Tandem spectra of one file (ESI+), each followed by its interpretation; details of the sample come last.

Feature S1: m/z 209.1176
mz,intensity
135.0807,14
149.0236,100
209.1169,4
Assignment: Composition C12H17O3+; not identified further. This scan alone may not settle the call. Much of the strong signal is not assigned to this ion. The spectrum may be mixed. Observed at 1.1 min. Energy setting: 30.

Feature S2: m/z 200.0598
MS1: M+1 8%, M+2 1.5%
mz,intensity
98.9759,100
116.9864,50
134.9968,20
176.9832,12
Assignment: Likely calcium adduct ion: CaC7H14NO3+. Estimated probability 0.78. Observed at 1.2 min. Energy setting: 30.

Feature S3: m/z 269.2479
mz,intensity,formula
69.0707,69,C5H9+
71.0860,52,C5H11+ (loss of C12H22O2)
74.9381,52,
81.0707,56,C6H9+ (loss of C11H24O2)
89.9148,49,
92.1030,100,
95.0861,78,C7H11+ (loss of C10H22O2)
104.9928,88,
109.1014,72,C8H13+ (loss of C9H20O2)
123.1171,56,C9H15+ (loss of C8H18O2)
Assignment: Composition C17H33O2+; not identified further. This scan alone may not settle the call. Estimated probability 0.92. The spectrum may be mixed. Observed at 1.1 min. Energy setting: 30.

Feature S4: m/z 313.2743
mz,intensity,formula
57.0709,53,C4H9+
71.0864,29,C5H11+
91.0549,100,C7H7+
95.0862,41,C7H11+
109.1021,25,C8H13+
149.0233,29,
165.8135,27,
Assignment: Tentatively the lipid MG 16:0 (C19H38O4, [M+H-H2O]+). Estimated probability 0.55. The spectrum may be mixed. Observed at 1.2 min. Energy setting: 30.

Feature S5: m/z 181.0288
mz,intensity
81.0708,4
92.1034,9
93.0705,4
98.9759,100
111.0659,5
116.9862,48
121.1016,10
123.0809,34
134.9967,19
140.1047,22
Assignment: Likely calcium adduct ion: CaC6H9N2O2+. Estimated probability 0.53. The spectrum may be mixed. Observed at 1.2 min. Energy setting: 30.

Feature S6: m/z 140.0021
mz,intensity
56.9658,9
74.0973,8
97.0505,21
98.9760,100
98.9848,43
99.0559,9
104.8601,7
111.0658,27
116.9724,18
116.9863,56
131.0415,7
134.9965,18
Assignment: Reads as inorganic or metal-containing ion. This scan alone may not settle the call. Estimated probability 0.78. The spectrum may be mixed. Observed at 1.1 min. Energy setting: 30.

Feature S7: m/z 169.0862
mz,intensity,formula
67.0553,10,C5H7+ (loss of C4H6O3)
68.0340,9,
79.0556,15,C6H7+ (loss of C3H6O3)
81.0706,48,C6H9+ (loss of C3H4O3)
95.0864,17,C7H11+ (loss of C2H2O3)
107.0858,14,C8H11+ (loss of CH2O3)
109.0651,100,C7H9O+ (loss of C2H4O2)
109.1019,14,
110.0606,15,
110.0679,14,
123.0807,57,C8H11O+ (loss of CH2O2)
169.0860,21,C9H13O3+ precursor
Assignment: Ion C9H13O3+, likely [M+H]+ of C9H12O3; structure open. Estimated probability 0.89. The spectrum may be mixed. Observed at 1.2 min. Energy setting: 30.
Possible structures for C9H12O3 [M+H]+ (probability): 3-methyl-2-(3-oxobutyl)-2H-furan-5-one, CC(=O)CCC1OC(=O)C=C1C (0.40) | 3,5-dimethyl-5-(2-oxopropyl)furan-2-one, CC(=O)CC1(C)C=C(C)C(=O)O1 (0.10) | CC(=O)CCC1=C(C)COC1=O (in silico) (0.05) | other (0.45)

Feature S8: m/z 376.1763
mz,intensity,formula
69.0341,31,C4H5O+
70.0076,25,
91.0548,100,C7H7+
92.1033,47,
99.1386,23,
129.0549,25,C6H9O3+
131.8793,26,
135.0809,46,C9H11O+
142.9388,24,
161.0941,32,
191.1073,92,C12H15O2+ (loss of C8H11NO4)
209.1176,41,C12H17O3+ (loss of C8H9NO3)
221.1839,25,
Assignment: Tentative composition C20H26NO6+. Estimated probability 0.68. The spectrum may be mixed. Observed at 1.2 min. Energy setting: 30.

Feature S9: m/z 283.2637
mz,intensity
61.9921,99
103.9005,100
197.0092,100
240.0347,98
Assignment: Tentative composition C18H35O2+. Much of the strong signal is not assigned to this ion. The spectrum may be mixed. Observed at 1.1 min. Energy setting: 30.

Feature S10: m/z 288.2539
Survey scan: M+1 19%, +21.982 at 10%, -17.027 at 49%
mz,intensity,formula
88.0763,85,C4H10NO+
92.1033,72,
106.0867,100,C4H12NO2+ (loss of C12H22O)
113.9422,31,
189.0630,36,
288.2533,37,C16H34NO3+ precursor
Assignment: Likely Lauryl diethanolamide, CCCCCCCCCCCC(=O)N(CCO)CCO or a close isomer (C16H33NO3, [M+H]+). Likely class: Fatty Acyls. Estimated probability 0.83. Observed at 1.2 min. Energy setting: 30.
Possible structures for C16H33NO3 [M+H]+ (probability): Lauryl diethanolamide, CCCCCCCCCCCC(=O)N(CCO)CCO (0.48) | other (0.52)

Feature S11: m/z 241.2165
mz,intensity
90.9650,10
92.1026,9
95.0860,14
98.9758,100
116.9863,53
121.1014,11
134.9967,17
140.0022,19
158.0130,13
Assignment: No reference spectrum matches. No formula scored well. Fragments with one fitting formula: 95.0860 C7H11+. The spectrum may be mixed. Observed at 1.1 min. Energy setting: 30.

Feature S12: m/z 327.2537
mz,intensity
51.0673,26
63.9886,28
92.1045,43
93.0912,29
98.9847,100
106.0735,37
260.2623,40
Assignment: Tentative composition C19H35O4+. This scan alone may not settle the call. Much of the strong signal is not assigned to this ion. The spectrum may be mixed. Observed at 1.2 min. Energy setting: 30.

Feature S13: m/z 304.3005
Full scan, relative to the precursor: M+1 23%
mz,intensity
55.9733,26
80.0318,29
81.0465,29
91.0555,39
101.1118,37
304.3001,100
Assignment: Tentative composition C21H38N+. Observed at 1.2 min. Energy setting: 30.

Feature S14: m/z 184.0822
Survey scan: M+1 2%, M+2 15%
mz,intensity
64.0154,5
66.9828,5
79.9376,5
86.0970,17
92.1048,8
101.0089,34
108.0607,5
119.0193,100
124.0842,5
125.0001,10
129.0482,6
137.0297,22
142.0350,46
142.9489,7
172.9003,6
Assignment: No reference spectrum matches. No formula scored well. Neutral losses: C3H6 to 142.0350. Observed at 1.1 min. Energy setting: 30.

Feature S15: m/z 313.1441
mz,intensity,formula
57.0709,34,C4H9+
71.0863,29,C5H11+
83.0858,19,C6H11+
91.0549,100,C7H7+
149.0236,22,C8H5O3+ (loss of C11H16O)
280.6927,18,
289.0302,20,
Assignment: Likely Benzyl butyl phthalate, CCCCOC(=O)c1ccccc1C(=O)OCc1ccccc1 or a close isomer (C19H20O4, [M+H]+). Likely class: Benzene and substituted derivatives. Estimated probability 0.78. The spectrum may be mixed. Observed at 1.2 min. Energy setting: 30.
Possible structures for C19H20O4 [M+H]+ (probability): Benzyl butyl phthalate, CCCCOC(=O)c1ccccc1C(=O)OCc1ccccc1 (0.34) | other (0.66)

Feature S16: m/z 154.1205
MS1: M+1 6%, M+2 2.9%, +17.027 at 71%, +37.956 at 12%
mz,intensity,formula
58.0660,23,C3H8N+ (loss of C4H9NaO)
59.0741,16,
72.0814,18,C4H10N+ (loss of C3H7NaO)
84.0816,18,C5H10N+ (loss of C2H7NaO)
111.0658,62,
112.0751,20,
113.0468,17,
125.0816,23,
126.0905,18,C5H13NNaO+ (loss of C2H4)
136.0749,17,
154.1212,100,C7H17NNaO+ precursor
Assignment: Tentative composition C7H17NNaO+. This scan alone may not settle the call. Estimated probability 0.71. Observed at 1.1 min. Energy setting: 30.
Possible structures for C7H17NO [M+Na]+ (probability): N,N-diethylpropan-2-amine oxide, CC[N+]([O-])(CC)C(C)C (0.18) | N,N-diethylpropan-1-amine oxide, CCC[N+]([O-])(CC)CC (in silico) (0.05) | other (0.77)

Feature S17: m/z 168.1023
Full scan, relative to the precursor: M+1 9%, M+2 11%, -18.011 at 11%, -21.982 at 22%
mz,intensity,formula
56.9663,7,
57.0404,7,
57.9921,7,CNO2+ (loss of C8H14)
80.1157,7,
81.0705,14,C6H9+ (loss of C3H5NO2)
91.8804,8,
92.1017,9,
99.0373,7,
109.0652,100,C7H9O+ (loss of C2H5NO)
123.0807,37,C8H11O+ (loss of CH3NO)
126.0917,83,C7H12NO+ (loss of C2H2O)
150.0268,14,
151.0756,21,C9H11O2+ (loss of NH3)
168.1018,79,C9H14NO2+ precursor
Assignment: Ion C9H14NO2+, likely [M+H]+ of C9H13NO2; structure open. Estimated probability 0.75. Observed at 1.2 min. Energy setting: 30.
Possible structures (probability): Azaspirodecanedione, O=C1CC2(CCCC2)CC(=O)N1 as [M+H]+ (0.48) | p-Tolyl acetate, CC(=O)Oc1ccc(C)cc1 as [M+NH4]+ (0.12) | o-Tolyl acetate, CC(=O)Oc1ccccc1C as [M+NH4]+ (0.04) | other (0.36)

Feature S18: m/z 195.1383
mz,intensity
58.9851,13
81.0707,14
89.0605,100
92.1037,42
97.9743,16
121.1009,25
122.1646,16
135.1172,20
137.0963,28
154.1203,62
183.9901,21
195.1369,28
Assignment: Ion C12H19O2+, likely [M+H]+ of C12H18O2; structure open. The spectrum may be mixed. Observed at 1.1 min. Energy setting: 30.

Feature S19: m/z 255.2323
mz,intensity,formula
74.0978,70,
92.1050,91,
95.0861,82,C7H11+ (loss of C9H20O2)
109.1021,100,C8H13+ (loss of C8H18O2)
Assignment: Tentative composition C16H31O2+. Estimated probability 0.89. The spectrum may be mixed. Observed at 1.2 min. Energy setting: 30.
Possible structures for C16H30O2 [M+H]+ (probability): hexadecane-7,10-dione, CCCCCCC(=O)CCC(=O)CCCCCC (0.07) | 4,8,12-Trimethyltridecan-4-olide, CC(C)CCCC(C)CCCC1(C)CCC(=O)O1 (0.05) | CC1CCCC(O)(C2(O)CCCC(C)C2C)C1C (0.04) | other (0.84)

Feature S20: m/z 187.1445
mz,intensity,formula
60.0817,24,C3H10N+ (loss of C6H9NO2)
65.0944,9,
83.0421,10,
92.1032,15,
98.9848,16,
145.0973,100,C6H13N2O2+ (loss of C3H6)
Assignment: Tentative composition C9H19N2O2+. This scan alone may not settle the call. Estimated probability 0.80. The spectrum may be mixed. Observed at 1.1 min. Energy setting: 30.

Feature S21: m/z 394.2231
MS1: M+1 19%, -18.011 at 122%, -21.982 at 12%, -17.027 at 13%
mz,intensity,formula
63.8991,15,
92.1023,20,
135.0806,27,C9H11O+
142.8176,18,
177.8982,19,
209.1175,100,C12H17O3+ (*C(C)(C)c1ccc(OCC(O)CO)cc1)
307.0686,23,
Assignment: Likely Bisphenol A bis(2,3-dihydroxypropyl) ether, CC(C)(c1ccc(OCC(O)CO)cc1)c1ccc(OCC(O)CO)cc1 (C21H28O6, [M+NH4]+). Likely class: Benzene and substituted derivatives. This scan alone may not settle the call. Estimated probability 0.84. Observed at 1.2 min. Energy setting: 30.
Possible structures for C21H28O6 [M+NH4]+ (probability): Bisphenol A bis(2,3-dihydroxypropyl) ether, CC(C)(c1ccc(OCC(O)CO)cc1)c1ccc(OCC(O)CO)cc1 (0.84) | other (0.16)

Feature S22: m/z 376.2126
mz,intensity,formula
91.0547,100,C7H7+
135.0804,29,C9H11O+
191.1069,39,C12H15O2+ (loss of C9H15NO3)
203.9619,30,
209.1183,38,C12H17O3+ (loss of C9H13NO2)
Assignment: Tentatively Bisphenol A (2,3-dihydroxypropyl) glycidyl ether, CC(C)(c1ccc(OCC(O)CO)cc1)c1ccc(OCC2CO2)cc1 (C21H26O5, [M+NH4]+). Likely class: Benzene and substituted derivatives. Estimated probability 0.68. The spectrum may be mixed. Observed at 1.2 min. Energy setting: 30.
Possible structures for C21H26O5 [M+NH4]+ (probability): Bisphenol A (2,3-dihydroxypropyl) glycidyl ether, CC(C)(c1ccc(OCC(O)CO)cc1)c1ccc(OCC2CO2)cc1 (0.68) | other (0.32)

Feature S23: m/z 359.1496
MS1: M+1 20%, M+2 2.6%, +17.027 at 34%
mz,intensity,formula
59.0613,9,
71.0865,5,C5H11+
91.0549,100,C7H7+
105.0341,8,C7H5O+
Assignment: Ion C20H23O6+, likely [M+H]+ of C20H22O6; structure open. Estimated probability 0.85. Observed at 1.2 min. Energy setting: 30.
Possible structures for C20H22O6 [M+H]+ (probability): OCC(O)C1OC(c2ccccc2)OC2COC(c3ccccc3)OC21 (0.30) | OC1COC(c2ccccc2)OC2COC(c3ccccc3)OC2C1O (0.04) | OCC1OC(c2ccccc2)OC2C(CO)OC(c3ccccc3)OC12 (0.03) | OCC1OC(c2ccccc2)OC1C1OC(c2ccccc2)OC1CO (0.03) | OCC1OC(c2ccccc2)OC(C2COC(c3ccccc3)O2)C1O (0.03) | other (0.57)

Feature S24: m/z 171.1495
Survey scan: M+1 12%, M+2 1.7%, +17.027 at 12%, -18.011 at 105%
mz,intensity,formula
72.0452,38,C3H6NO+ (loss of C6H13N)
83.0863,22,C6H11+ (loss of C3H8N2O)
89.0718,91,C3H9N2O+ (loss of C6H10)
92.1055,8,
106.8459,8,
107.0866,8,C8H11+ (loss of CH8N2O)
111.0444,13,
111.0809,12,C7H11O+ (loss of C2H8N2)
125.0966,15,C8H13O+ (loss of CH6N2)
153.0926,11,
154.8468,9,
171.1498,100,C9H19N2O+ precursor
Assignment: Tentatively 3-Cyclohexyl-1,1-dimethylurea, CN(C)C(=O)NC1CCCCC1 (C9H18N2O, [M+H]+). Estimated probability 0.63. Observed at 1.2 min. Energy setting: 30.
Possible structures for C9H18N2O [M+H]+ (probability): 3-Cyclohexyl-1,1-dimethylurea, CN(C)C(=O)NC1CCCCC1 (0.63) | other (0.37)

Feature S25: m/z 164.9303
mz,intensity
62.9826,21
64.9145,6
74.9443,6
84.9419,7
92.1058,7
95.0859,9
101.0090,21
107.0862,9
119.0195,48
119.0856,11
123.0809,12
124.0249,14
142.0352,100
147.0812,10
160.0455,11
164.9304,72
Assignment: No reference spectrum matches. No formula scored well. The spectrum may be mixed. Observed at 1.1 min. Energy setting: 30.

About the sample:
Organism: Homo sapiens
Instrument: Thermo Q Exactive Orbitrap
Extract: methanol
Strain: A375
Material: melanoma cells
Method: positive ion mode, C18 reversed phase
This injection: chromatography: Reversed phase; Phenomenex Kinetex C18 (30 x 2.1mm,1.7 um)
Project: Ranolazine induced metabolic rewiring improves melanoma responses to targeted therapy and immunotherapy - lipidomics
